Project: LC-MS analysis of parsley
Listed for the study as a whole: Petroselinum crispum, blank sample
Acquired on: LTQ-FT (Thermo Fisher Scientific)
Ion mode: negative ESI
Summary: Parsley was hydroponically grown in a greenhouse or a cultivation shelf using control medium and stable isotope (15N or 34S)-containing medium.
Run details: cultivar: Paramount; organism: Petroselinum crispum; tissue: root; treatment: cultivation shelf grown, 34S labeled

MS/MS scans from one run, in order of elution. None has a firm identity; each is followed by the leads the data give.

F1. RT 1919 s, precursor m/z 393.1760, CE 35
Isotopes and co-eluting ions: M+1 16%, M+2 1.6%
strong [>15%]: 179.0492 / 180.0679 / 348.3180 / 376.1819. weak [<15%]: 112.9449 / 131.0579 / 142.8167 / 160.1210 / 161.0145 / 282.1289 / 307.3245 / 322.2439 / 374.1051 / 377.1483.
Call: Ion formula probably C17H29O10-. This scan alone may not settle the call. Much of the strong signal is not assigned to this ion.

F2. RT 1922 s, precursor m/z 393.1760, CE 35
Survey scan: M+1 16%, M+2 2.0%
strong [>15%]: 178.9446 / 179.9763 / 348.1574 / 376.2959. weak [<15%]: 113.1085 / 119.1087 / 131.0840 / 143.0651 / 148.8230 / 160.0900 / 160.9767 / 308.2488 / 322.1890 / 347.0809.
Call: Ion formula probably C17H29O10-. This scan alone may not settle the call. Much of the strong signal is not assigned to this ion.

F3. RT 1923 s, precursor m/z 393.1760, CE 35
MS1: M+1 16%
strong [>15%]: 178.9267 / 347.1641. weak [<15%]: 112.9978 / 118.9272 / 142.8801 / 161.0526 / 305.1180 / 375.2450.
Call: Ion formula probably C17H29O10-. This scan alone may not settle the call. Much of the strong signal is not assigned to this ion.

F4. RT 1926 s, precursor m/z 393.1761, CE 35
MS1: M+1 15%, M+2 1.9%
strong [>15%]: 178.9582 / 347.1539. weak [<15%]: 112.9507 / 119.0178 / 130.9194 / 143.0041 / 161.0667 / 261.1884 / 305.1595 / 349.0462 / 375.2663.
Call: Ion formula probably C17H29O10-. This scan alone may not settle the call. Much of the strong signal is not assigned to this ion.

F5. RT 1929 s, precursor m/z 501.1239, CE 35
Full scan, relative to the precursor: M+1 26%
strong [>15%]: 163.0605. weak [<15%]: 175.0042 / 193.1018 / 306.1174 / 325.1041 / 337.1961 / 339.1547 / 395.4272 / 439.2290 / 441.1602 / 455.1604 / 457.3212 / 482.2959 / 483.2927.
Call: Formula candidates: C15H26N4O13P- (score 0.22, explains 51%).

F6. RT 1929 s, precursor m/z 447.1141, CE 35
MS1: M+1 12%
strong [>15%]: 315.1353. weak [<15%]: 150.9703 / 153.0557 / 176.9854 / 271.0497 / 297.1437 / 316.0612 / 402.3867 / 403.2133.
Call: Composition C18H23O13-; not identified further. This scan alone may not settle the call. Much of the strong signal is not assigned to this ion.

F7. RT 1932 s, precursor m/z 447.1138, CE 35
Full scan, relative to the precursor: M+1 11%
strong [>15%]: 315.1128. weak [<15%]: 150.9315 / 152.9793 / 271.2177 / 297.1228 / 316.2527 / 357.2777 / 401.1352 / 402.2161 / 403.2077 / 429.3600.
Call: Composition C18H23O13-; not identified further. This scan alone may not settle the call. Much of the strong signal is not assigned to this ion.

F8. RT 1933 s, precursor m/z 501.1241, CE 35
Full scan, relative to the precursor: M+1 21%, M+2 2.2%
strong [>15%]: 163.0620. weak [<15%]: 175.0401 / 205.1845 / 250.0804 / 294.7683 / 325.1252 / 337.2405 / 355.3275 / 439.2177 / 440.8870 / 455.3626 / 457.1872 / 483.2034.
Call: Formula candidates: C15H26N4O13P- (score 0.26, explains 52%).

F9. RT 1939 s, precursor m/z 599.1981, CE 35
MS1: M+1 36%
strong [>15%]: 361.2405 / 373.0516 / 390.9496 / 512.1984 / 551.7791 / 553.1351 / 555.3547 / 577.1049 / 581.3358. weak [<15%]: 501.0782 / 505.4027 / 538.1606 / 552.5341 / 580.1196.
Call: Ion formula probably C27H35O15-. This scan alone may not settle the call. Much of the strong signal is not assigned to this ion.

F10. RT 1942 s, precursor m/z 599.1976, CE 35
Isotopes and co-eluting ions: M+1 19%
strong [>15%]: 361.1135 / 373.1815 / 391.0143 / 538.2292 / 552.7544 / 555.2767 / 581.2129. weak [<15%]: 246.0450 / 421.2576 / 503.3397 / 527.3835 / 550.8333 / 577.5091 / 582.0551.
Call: Ion formula probably C27H35O15-. Much of the strong signal is not assigned to this ion.

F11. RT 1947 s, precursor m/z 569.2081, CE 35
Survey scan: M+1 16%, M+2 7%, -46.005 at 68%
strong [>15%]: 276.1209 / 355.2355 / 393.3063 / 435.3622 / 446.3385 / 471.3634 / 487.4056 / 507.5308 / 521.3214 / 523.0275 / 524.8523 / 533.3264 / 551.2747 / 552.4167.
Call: Ion formula probably C23H37O16-. This ion alone may not settle the call. Much of the strong signal is not assigned to this ion.

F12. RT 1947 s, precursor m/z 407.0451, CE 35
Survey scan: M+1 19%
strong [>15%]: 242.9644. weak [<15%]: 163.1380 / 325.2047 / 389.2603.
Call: Reads as inorganic or metal-containing ion. Confidence 0.65.

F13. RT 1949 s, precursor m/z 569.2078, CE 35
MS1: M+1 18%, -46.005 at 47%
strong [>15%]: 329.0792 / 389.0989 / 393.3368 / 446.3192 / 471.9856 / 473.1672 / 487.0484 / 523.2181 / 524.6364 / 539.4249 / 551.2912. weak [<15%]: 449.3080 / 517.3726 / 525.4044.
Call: Ion formula probably C23H37O16-. This ion alone may not settle the call. Much of the strong signal is not assigned to this ion.

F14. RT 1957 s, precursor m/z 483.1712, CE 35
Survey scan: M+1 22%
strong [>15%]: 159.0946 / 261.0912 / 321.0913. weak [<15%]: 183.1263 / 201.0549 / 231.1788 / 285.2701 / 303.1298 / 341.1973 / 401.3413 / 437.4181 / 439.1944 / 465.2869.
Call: Formula candidates: C22H32N2O6PS- (score 0.16, explains 84%).

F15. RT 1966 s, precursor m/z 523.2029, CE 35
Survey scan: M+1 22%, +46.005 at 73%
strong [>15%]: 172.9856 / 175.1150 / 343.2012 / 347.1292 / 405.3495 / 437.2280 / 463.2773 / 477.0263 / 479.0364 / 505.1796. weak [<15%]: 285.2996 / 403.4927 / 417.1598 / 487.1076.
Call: Composition C22H35O14-; not identified further. This scan alone may not settle the call. Much of the strong signal is not assigned to this ion.

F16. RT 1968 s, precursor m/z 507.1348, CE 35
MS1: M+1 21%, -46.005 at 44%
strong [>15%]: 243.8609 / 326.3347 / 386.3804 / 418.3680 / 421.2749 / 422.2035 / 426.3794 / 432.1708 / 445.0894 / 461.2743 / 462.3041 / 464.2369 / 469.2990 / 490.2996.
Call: Ion formula probably C20H27O15-. Much of the strong signal is not assigned to this ion.

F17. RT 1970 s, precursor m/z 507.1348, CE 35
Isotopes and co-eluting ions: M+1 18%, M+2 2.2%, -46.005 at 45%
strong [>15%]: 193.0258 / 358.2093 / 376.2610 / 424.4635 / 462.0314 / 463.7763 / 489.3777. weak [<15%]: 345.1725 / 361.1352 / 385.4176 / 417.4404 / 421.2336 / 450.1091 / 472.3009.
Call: Ion formula probably C20H27O15-. Much of the strong signal is not assigned to this ion.

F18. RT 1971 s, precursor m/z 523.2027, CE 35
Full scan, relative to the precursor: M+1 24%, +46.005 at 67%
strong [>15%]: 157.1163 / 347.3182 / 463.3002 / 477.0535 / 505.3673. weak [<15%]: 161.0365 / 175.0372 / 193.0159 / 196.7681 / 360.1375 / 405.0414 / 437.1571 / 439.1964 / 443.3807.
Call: Composition C22H35O14-; not identified further. This scan alone may not settle the call. Much of the strong signal is not assigned to this ion.

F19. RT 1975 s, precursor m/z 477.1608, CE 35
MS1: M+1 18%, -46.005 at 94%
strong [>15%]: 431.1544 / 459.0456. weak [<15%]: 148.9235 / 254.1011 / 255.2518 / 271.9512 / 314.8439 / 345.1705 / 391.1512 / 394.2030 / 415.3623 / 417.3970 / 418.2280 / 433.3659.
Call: Ion formula probably C20H29O13-. Confidence 0.59.
Peaks: 431.1544 = C19H27O11- (loss of CH2O2)

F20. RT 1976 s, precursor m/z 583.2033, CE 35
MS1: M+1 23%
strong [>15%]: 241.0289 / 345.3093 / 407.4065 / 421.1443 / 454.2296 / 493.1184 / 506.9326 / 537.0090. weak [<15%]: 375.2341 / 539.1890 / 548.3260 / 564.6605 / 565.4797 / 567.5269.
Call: Ion formula probably C27H35O14-. Much of the strong signal is not assigned to this ion.

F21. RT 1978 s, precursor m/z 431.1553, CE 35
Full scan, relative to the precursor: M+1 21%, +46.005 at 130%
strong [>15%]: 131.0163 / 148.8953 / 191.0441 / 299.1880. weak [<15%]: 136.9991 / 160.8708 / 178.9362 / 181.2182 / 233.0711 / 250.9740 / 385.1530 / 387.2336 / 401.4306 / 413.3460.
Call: Ion formula probably C19H27O11-. Much of the strong signal is not assigned to this ion.

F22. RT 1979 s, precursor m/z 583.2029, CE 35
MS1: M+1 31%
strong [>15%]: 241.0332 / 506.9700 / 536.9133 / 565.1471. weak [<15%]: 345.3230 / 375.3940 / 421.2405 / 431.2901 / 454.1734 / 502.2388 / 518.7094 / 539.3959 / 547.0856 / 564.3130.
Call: Ion formula probably C27H35O14-. Much of the strong signal is not assigned to this ion.

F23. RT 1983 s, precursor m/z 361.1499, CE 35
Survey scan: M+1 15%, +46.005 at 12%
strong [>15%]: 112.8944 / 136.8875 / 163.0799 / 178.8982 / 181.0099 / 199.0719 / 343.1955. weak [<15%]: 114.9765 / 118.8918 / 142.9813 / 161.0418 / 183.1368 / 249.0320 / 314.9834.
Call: Ion formula probably C16H25O9-. Much of the strong signal is not assigned to this ion.

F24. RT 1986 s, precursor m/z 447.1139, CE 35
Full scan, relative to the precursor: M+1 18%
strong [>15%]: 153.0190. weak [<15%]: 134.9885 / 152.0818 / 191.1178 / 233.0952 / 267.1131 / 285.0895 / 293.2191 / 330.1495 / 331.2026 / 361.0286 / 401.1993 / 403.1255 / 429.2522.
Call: Ion formula probably C18H23O13-. Confidence 0.70.
Peaks: 153.0190 = C7H5O4- | 403.1255 = C17H23O11- (loss of CO2)
Ranked candidates for C18H24O13 [M-H]-: O=C(O)c1ccc(OC2OC(COC3OCC(O)C(O)C3O)C(O)C(O)C2O)c(O)c1 14% | O=C(OC1OC(COC2OCC(O)(CO)C2O)C(O)C(O)C1O)c1ccc(O)c(O)c1 5% | other 81%

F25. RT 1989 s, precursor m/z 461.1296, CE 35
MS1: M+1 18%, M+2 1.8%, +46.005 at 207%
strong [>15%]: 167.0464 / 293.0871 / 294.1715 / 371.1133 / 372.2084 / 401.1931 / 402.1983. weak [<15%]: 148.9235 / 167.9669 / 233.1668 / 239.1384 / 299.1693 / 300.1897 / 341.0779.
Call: Ion formula probably C19H25O13-. Much of the strong signal is not assigned to this ion.

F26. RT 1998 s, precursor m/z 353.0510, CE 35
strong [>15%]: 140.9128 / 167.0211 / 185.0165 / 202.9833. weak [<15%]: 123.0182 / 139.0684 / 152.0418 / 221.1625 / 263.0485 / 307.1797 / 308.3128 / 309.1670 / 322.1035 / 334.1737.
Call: Formula candidates: C9H14N4O9P- (score 0.09, explains 48%).

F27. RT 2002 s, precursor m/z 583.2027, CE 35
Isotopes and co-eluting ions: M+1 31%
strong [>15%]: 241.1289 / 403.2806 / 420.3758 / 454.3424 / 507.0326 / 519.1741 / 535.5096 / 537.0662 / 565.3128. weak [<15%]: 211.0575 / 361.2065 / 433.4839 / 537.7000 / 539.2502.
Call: Ion formula probably C27H35O14-. Much of the strong signal is not assigned to this ion.

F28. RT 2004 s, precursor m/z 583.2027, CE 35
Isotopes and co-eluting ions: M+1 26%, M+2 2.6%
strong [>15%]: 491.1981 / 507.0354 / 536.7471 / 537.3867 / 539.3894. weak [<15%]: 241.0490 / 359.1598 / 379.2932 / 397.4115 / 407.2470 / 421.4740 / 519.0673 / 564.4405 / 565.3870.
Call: Ion formula probably C27H35O14-. Much of the strong signal is not assigned to this ion.

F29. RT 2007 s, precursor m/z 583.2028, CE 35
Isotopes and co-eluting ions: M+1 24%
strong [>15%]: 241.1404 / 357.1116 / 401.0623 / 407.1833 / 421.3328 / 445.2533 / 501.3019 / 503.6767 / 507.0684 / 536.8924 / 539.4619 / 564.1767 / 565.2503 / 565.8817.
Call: Ion formula probably C27H35O14-. Much of the strong signal is not assigned to this ion.
